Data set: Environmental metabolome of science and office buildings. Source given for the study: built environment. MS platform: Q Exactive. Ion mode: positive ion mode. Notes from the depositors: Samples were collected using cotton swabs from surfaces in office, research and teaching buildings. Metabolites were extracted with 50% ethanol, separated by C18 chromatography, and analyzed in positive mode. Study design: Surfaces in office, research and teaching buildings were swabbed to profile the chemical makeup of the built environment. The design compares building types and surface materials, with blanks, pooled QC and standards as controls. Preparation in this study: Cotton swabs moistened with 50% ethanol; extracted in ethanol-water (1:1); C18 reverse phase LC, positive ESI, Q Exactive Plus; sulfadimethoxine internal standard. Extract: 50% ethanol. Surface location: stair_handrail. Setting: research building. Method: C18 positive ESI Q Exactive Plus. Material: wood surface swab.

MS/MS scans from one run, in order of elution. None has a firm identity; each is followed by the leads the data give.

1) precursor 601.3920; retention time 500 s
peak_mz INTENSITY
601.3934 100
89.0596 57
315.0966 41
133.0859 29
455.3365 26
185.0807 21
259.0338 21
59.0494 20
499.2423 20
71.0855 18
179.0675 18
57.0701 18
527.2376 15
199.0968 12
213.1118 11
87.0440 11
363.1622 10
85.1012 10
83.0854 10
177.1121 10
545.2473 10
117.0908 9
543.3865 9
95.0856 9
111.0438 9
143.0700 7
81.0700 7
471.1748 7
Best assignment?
Low-mass fragments fit 143.0700 C7H11O3+, 133.0859 C6H13O3+, 117.0908 C6H13O2+, 111.0438 C6H7O2+, 95.0856 C7H11+, 89.0596 C4H9O2+, 87.0440 C4H7O2+, 85.1012 C6H13+, 83.0854 C6H11+, 81.0700 C6H9+, 71.0855 C5H11+, 59.0494 C3H7O+, 57.0701 C4H9+. Commonly read as 133.0859 (polyethylene glycol unit), 89.0596 (polyethylene glycol unit), though other structures fit. Formula: undetermined. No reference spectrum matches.

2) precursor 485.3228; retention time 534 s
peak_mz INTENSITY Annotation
485.3223 100 precursor
59.0494 7 C3H7O+
81.0699 6 C6H9+
99.0440 5 C5H7O2+
57.0702 5 C4H9+
209.1174 4 C12H17O3+
167.1063 4 C10H15O2+
125.0961 4 C8H13O+
109.1012 3 C8H13+
71.0856 3 C5H11+
83.0855 3 C6H11+
210.1207 3
97.1012 3 C7H13+
101.0599 3 C5H9O2+
193.1219 3 C12H17O2+
95.0855 3 C7H11+
89.0596 2
55.0545 2 C4H7+
130.0498 2
439.8438 2
189.1122 2 C9H17O4+
315.1556 2 C17H24NaO4+
116.0342 2
149.0959 2 C10H13O+
85.1011 2 C6H13+
82.0730 2
107.0852 2 C8H11+
168.1106 2
Identity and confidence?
Tentative composition C28H46NaO5+. This ion alone may not settle the call. Confidence 0.67.

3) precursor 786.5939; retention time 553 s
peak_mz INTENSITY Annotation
103.0389 100 C4H7O3+
89.0596 61 C4H9O2+
71.0855 36 C5H11+
59.0494 34 C3H7O+
57.0701 32 C4H9+
133.0857 27 C6H13O3+
85.1011 25 C6H13+
87.0440 21 C4H7O2+
117.0908 17 C6H13O2+
73.0647 13 C4H9O+
177.1121 11 C8H17O4+
147.0650 10 C6H11O4+
83.0853 9 C6H11+
184.0733 9
97.1012 9 C7H13+
103.0751 8 C5H11O2+
786.5976 8 precursor
69.0698 7 C5H9+
57.0337 7 C3H5O+
131.0703 7 C6H11O3+
111.1165 5 C8H15+
115.0754 5 C6H11O2+
191.0909 5 C8H15O5+
99.1168 4 C7H15+
235.1173 4 C10H19O6+
130.0861 4
385.3685 4
117.0182 4
What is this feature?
[M+NH4]+ of C40H80O13; a weak lead is CCCCCCCCCCCCCCCCCCOCCOCCOCCOCCOCCOCCOCCOCCOCCOCCOCC(=O)O or something close to it. Confidence 0.70.
Possible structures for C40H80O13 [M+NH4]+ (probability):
  CCCCCCCCCCCCCCCCCCOCCOCCOCCOCCOCCOCCOCCOCCOCCOCCOCC(=O)O, p=0.70
  none of these, p=0.30
